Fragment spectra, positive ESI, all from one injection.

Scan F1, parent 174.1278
174.1276 100 precursor
159.1041 5 C11H13N+•
158.0961 1 C11H12N+ (CH4 lost)
151.9392 7
148.0873 3
145.0882 4 C10H11N+•
134.0709 8
133.9299 5
133.0757 4
132.0806 18 C9H10N+ (C3H6 lost)
130.0317 3
118.0650 4 C8H8N+ (C4H8 lost)
92.9001 1
88.0214 2
Identity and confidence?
Tentatively 2,2,4-Trimethyl-1,2-dihydroquinoline, CC1=CC(C)(C)Nc2ccccc21 (C12H15N, [M+H]+). Estimated probability 0.62. Retention time: 9.4 min.
Candidates for C12H15N [M+H]+, with the chance of each: 2,2,4-Trimethyl-1,2-dihydroquinoline, CC1=CC(C)(C)Nc2ccccc21: 62% | not listed: 38%

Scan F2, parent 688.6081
341.3054 32 C21H41O3+
313.2732 32 C19H37O3+
117.0908 17 C6H13O2+
115.0754 16 C6H11O2+
109.1011 10 C8H13+
95.0857 24 C7H11+
89.0598 16
87.0442 8 C4H7O2+
85.1014 8 C6H13+
83.0858 8 C6H11+
71.0859 19 C5H11+
59.0496 100 C3H7O+
57.0704 20 C4H9+
57.0339 18 C3H5O+
What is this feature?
Tentative composition C40H82NO7+. This ion alone may not settle the call. Estimated probability 0.58. Retention time: 9.5 min.

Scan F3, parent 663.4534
607.3927 11 C38H56O4P+ (C4H8 lost)
551.3294 20 C34H48O4P+
495.2661 47 C30H40O4P+
439.2010 34
383.1408 12 C22H24O4P+
327.0781 8 C18H16O4P+
175.1329 7
136.0617 59
117.0907 12
89.0598 8
87.0441 10
59.0495 100 C3H7O+
57.0704 10 C4H9+
57.0339 11 C3H5O+
What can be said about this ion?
Tentatively Tris(2,4-di-tert-butylphenyl)phosphate, CC(C)(C)c1ccc(OP(=O)(Oc2ccc(C(C)(C)C)cc2C(C)(C)C)Oc2ccc(C(C)(C)C)cc2C(C)(C)C)c(C(C)(C)C)c1 or a related isomer (C42H63O4P, [M+H]+). This scan alone may not settle the call. Estimated probability 0.63. Retention time: 9.5 min.
Candidates for C42H63O4P [M+H]+, with the chance of each: Tris(2,4-di-tert-butylphenyl)phosphate, CC(C)(C)c1ccc(OP(=O)(Oc2ccc(C(C)(C)C)cc2C(C)(C)C)Oc2ccc(C(C)(C)C)cc2C(C)(C)C)c(C(C)(C)C)c1: 45% | tris(3,5-ditert-butylphenyl) phosphate, CC(C)(C)c1cc(OP(=O)(Oc2cc(C(C)(C)C)cc(C(C)(C)C)c2)Oc2cc(C(C)(C)C)cc(C(C)(C)C)c2)cc(C(C)(C)C)c1: 4% | tris[2-(2,4,4-trimethylpentan-2-yl)phenyl] phosphate, CC(C)(C)CC(C)(C)c1ccccc1OP(=O)(Oc1ccccc1C(C)(C)CC(C)(C)C)Oc1ccccc1C(C)(C)CC(C)(C)C: 3% | not listed: 48%

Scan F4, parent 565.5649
398.0157 4
327.3372 16 C20H43N2O+
311.3151 7
310.3092 88 C20H40NO+
309.3254 36 C20H41N2+
299.3059 21 C18H39N2O+
297.2742 4
283.2840 7
282.2784 100 C18H36NO+
281.2953 25 C18H37N2+
95.0852 9 C7H11+
81.0700 7 C6H9+
72.0892 4
57.0705 4 C4H9+
Best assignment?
Likely N-[2-(hexadecanoylamino)ethyl]octadecanamide, CCCCCCCCCCCCCCCCCC(=O)NCCNC(=O)CCCCCCCCCCCCCCC or a close isomer (C36H72N2O2, [M+H]+). Class: Fatty Acyls. Estimated probability 0.73. Retention time: 9.6 min.
Candidates for C36H72N2O2 [M+H]+, with the chance of each: N-[2-(hexadecanoylamino)ethyl]octadecanamide, CCCCCCCCCCCCCCCCCC(=O)NCCNC(=O)CCCCCCCCCCCCCCC: 73% | not listed: 27%

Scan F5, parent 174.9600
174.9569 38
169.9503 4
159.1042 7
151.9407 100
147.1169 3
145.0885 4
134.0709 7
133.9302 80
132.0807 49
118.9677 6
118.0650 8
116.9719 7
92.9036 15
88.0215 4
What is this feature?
Reads as inorganic or metal-containing ion. This scan alone may not settle the call. Estimated probability 0.78. Retention time: 9.7 min.

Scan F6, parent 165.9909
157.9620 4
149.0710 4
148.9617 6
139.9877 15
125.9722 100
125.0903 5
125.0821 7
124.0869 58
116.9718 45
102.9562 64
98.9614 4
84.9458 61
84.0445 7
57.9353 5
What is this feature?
Reads as inorganic or metal-containing ion. Estimated probability 0.80. Retention time: 9.7 min.

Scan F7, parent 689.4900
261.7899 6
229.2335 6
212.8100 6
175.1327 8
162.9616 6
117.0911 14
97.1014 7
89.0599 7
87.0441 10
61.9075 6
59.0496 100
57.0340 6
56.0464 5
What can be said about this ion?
Formula candidates: C41H70O6P+, score 0.55. The first would be C41H69O6P as [M+H]+. Assuming C41H70O6P+: fragments: 175.1327 C9H19O3+, 117.0911 C6H13O2+, 97.1014 C7H13+, 87.0441 C4H7O2+, 59.0496 C3H7O+, 57.0340 C3H5O+. Retention time: 9.6 min.

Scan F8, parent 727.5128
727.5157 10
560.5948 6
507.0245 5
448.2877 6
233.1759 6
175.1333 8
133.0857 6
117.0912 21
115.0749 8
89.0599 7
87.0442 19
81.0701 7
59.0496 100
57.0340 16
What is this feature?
Low-mass fragments fit 133.0857 C6H13O3+, 117.0912 C6H13O2+, 89.0599 C4H9O2+, 87.0442 C4H7O2+, 81.0701 C6H9+, 59.0496 C3H7O+, 57.0340 C3H5O+. Retention time: 9.6 min.

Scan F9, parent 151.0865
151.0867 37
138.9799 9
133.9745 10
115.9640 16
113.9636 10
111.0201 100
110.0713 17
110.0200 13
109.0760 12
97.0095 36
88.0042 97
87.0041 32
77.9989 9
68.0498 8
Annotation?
Tentative composition C8H11N2O+. Some main peaks are unassigned, so the spectrum may be mixed. Retention time: 9.4 min.

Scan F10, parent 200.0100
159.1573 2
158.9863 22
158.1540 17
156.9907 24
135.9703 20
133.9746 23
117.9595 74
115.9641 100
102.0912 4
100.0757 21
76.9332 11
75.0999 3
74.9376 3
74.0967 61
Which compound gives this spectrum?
Reads as inorganic or metal-containing ion. Estimated probability 0.80. Retention time: 9.7 min.

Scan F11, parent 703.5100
703.5001 7
683.5386 7
563.9999 6
502.0947 6
275.2008 18 C18H27O2+
175.1334 7 C9H19O3+
154.9122 5
117.0910 23 C6H13O2+
115.9642 5
115.0756 10 C6H11O2+
89.0597 11
87.0442 9 C4H7O2+
59.0496 100 C3H7O+
57.0340 21 C3H5O+
What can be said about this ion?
Tentative composition C40H72NaO8+. This ion alone may not settle the call. Estimated probability 0.58. Retention time: 9.7 min.

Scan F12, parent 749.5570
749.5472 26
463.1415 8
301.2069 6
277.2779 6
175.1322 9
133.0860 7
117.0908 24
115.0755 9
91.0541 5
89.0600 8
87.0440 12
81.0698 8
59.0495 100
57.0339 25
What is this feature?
Formula candidates: C44H77O9+, score 0.53. The first would be C44H76O9 as [M+H]+. Assuming C44H77O9+: fragment formulas: 175.1322 C9H19O3+, 117.0908 C6H13O2+, 115.0755 C6H11O2+, 91.0541 C7H7+, 87.0440 C4H7O2+, 81.0698 C6H9+, 59.0495 C3H7O+, 57.0339 C3H5O+. Retention time: 9.5 min.

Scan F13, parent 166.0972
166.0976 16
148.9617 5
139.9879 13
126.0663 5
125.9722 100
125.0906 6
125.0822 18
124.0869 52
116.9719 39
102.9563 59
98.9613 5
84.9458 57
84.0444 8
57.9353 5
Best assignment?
Composition C8H12N3O+; not identified further. This scan alone may not settle the call. Some main peaks are unassigned, so the spectrum may be mixed. Retention time: 9.7 min.

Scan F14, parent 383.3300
383.3308 12 precursor
161.0963 5 C11H13O+
147.0800 12 C10H11O+
137.1321 4
135.0805 4
123.1165 4
121.0648 100 C8H9O+
109.1012 5 C8H13+
97.1011 3
95.0856 11 C7H11+
83.0856 4
81.0699 5 C6H9+
69.0700 4
57.0704 4
Identity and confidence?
Tentative composition C27H43O+. This scan alone may not settle the call. Estimated probability 0.89. Retention time: 9.6 min.

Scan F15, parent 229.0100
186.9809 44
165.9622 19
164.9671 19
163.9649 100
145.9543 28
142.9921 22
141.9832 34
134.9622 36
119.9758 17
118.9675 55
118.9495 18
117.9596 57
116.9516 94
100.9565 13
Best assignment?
Reads as inorganic or metal-containing ion. Estimated probability 0.80. Retention time: 9.7 min.

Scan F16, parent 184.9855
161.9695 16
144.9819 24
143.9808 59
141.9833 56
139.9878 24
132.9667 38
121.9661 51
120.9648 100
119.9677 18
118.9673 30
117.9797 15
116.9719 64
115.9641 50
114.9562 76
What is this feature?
Reads as inorganic or metal-containing ion. Estimated probability 0.80. Retention time: 9.6 min.

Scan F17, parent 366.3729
366.3730 95 precursor
349.3467 49 C24H45O+ (NH3 lost)
331.3355 39 C24H43+ (H2O + NH3 lost)
135.1167 41 C10H15+
121.1011 36 C9H13+
111.1168 44 C8H15+
109.1012 41 C8H13+
97.1012 95 C7H13+
95.0855 63 C7H11+
83.0856 96 C6H11+
81.0700 60 C6H9+
71.0858 55 C5H11+
69.0702 100 C5H9+
57.0703 79 C4H9+
Annotation?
C24H48NO+; most likely C24H47NO as [M+H]+. No structure assigned. Class: Fatty Acyls. Estimated probability 0.95. Retention time: 9.5 min.

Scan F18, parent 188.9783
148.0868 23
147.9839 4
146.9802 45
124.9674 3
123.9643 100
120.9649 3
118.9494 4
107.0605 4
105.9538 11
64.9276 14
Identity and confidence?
Reads as inorganic or metal-containing ion. Estimated probability 0.80. Retention time: 9.5 min.

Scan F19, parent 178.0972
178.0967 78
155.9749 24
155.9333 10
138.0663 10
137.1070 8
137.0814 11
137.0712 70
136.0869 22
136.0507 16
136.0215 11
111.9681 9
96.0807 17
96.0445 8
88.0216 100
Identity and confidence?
Tentative composition C9H12N3O+. Retention time: 9.6 min.

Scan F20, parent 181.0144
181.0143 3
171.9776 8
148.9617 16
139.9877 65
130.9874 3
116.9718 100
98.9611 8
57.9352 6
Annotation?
Reads as inorganic or metal-containing ion. Estimated probability 0.80. Retention time: 9.6 min.

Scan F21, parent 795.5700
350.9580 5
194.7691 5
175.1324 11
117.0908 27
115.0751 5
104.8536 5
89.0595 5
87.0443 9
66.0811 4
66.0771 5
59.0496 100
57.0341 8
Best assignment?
Low-mass fragments fit 117.0908 C6H13O2+, 89.0595 C4H9O2+, 87.0443 C4H7O2+, 59.0496 C3H7O+, 57.0341 C3H5O+. Retention time: 9.6 min.

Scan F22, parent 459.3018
451.4898 6
404.2407 6
403.2402 11 C24H36O3P+ (C4H8 lost)
401.9619 5
347.1768 100 C20H28O3P+
291.1138 55 C16H20O3P+
235.0511 59 C12H12O3P+
187.2163 5
173.1775 4
117.9595 10
57.0704 9 C4H9+
Annotation?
C28H44O3P+; most likely C28H43O3P as [M+H]+. No structure assigned. Class: Benzene and substituted derivatives. Estimated probability 0.88. Retention time: 9.7 min.
Candidates for C28H43O3P [M+H]+, with the chance of each: bis(2,4-ditert-butylphenyl) hydrogen phosphite, CC(C)(C)c1ccc(OP(O)Oc2ccc(C(C)(C)C)cc2C(C)(C)C)c(C(C)(C)C)c1: 29% | bis(3,5-ditert-butylphenyl) hydrogen phosphite, CC(C)(C)c1cc(OP(O)Oc2cc(C(C)(C)C)cc(C(C)(C)C)c2)cc(C(C)(C)C)c1: 3% | bis(3,4-ditert-butylphenyl) hydrogen phosphite, CC(C)(C)c1ccc(OP(O)Oc2ccc(C(C)(C)C)c(C(C)(C)C)c2)cc1C(C)(C)C: 3% | not listed: 65%

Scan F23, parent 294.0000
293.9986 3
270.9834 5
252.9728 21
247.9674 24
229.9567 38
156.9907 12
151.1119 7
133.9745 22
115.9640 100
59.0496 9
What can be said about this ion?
Reads as inorganic or metal-containing ion. Estimated probability 0.80. Retention time: 9.6 min.

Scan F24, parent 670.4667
385.2943 13 C22H41O5+
239.2366 17 C16H31O+
135.0805 15 C9H11O+
129.0546 8 C6H9O3+
119.0856 100 C9H11+
111.0440 12 C6H7O2+
109.1011 14 C8H13+
97.1011 8 C7H13+
95.0853 13 C7H11+
85.1013 9 C6H13+
83.0856 9 C6H11+
71.0857 15 C5H11+
59.0496 23 C3H7O+
57.0702 14 C4H9+
Which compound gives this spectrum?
C40H64NO7+; most likely C40H60O7 as [M+NH4]+. No structure assigned. Estimated probability 0.78. Retention time: 9.5 min.

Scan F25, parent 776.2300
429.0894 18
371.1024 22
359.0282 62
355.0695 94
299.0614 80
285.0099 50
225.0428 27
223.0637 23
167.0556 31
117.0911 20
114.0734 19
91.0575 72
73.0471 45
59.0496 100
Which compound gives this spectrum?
Reads as siloxane background ion. Estimated probability 0.95. Retention time: 9.7 min.

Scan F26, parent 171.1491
171.1491 100 precursor
130.0609 8
93.0576 5
92.0495 4 C6H6N+ (C3H13NO lost)
89.0709 79 C3H9N2O+ (C6H10 lost)
83.0855 13 C6H11+ (C3H8N2O lost)
72.9372 2
72.0446 52 C3H6NO+ (C6H13N lost)
55.0547 5 C4H7+
Annotation?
C9H19N2O+; most likely C9H18N2O as [M+H]+. No structure assigned. Estimated probability 0.89. Retention time: 9.4 min.
Candidates for C9H18N2O [M+H]+, with the chance of each: 3-Cyclohexyl-1,1-dimethylurea, CN(C)C(=O)NC1CCCCC1: 28% | not listed: 72%

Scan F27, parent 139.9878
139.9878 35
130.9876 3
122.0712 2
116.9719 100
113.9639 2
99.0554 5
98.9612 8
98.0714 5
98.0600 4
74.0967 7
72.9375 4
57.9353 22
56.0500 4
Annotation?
Probably not a sample metabolite as such: nickel adduct ion, NiC4H6N2+. Estimated probability 0.60. Retention time: 9.4 min.

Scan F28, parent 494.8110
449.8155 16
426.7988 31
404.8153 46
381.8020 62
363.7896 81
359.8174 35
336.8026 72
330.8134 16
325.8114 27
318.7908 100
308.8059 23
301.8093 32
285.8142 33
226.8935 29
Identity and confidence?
Reads as inorganic or metal-containing ion. Estimated probability 0.80. Retention time: 9.5 min.

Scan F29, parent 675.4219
356.1342 6
300.7124 6
117.0910 22 C6H13O2+
115.0748 8 C6H11O2+
99.0805 7 C6H11O+
89.0596 13
87.0441 8 C4H7O2+
81.0697 5 C6H9+
67.9117 4
61.9098 5
59.0496 100 C3H7O+
57.0339 10 C3H5O+
What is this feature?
C40H60NaO7+; most likely C40H60O7 as [M+Na]+. No structure assigned. This ion alone may not settle the call. Estimated probability 0.75. Retention time: 9.5 min.

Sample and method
Organism: Mus musculus
Instrument: Q Exactive
Study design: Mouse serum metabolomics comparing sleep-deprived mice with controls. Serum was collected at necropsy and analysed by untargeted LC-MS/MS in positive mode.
Material: serum
Extract: methanol-water (4:1)
Health: healthy
Method: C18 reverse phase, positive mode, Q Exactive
Strain: C57BL/6N
Treatment: control (no sleep deprivation)
Study: ONR Primary - plasma
Tags: sleep, GNPS, plasma, metabolomics
Repository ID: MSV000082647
